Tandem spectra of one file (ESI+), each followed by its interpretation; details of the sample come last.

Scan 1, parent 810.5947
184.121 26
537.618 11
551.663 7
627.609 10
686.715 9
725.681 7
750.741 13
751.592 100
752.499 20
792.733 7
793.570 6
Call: Tentative composition C46H85NO8P+. Eluted at 5297 s.

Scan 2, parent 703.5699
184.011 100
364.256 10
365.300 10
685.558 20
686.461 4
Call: Formula candidates: C39H80N2O6P+, score 0.85. Top candidate: [M+H]+ of C39H79N2O6P. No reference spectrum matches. Eluted at 5300 s.

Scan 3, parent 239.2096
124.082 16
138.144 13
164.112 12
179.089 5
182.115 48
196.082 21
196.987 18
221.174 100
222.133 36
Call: Composition C14H27N2O+; not identified further. This scan alone may not settle the call. Some main peaks are unassigned, so the spectrum may be mixed. Eluted at 5307 s.

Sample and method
Source: Mus musculus
Strain: C57BL/6J
Material: lung
Method: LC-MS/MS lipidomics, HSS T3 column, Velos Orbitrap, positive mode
Study: Lipidomics reveals dramatic lipid compositional changes in the maturing postnatal lung
Tags: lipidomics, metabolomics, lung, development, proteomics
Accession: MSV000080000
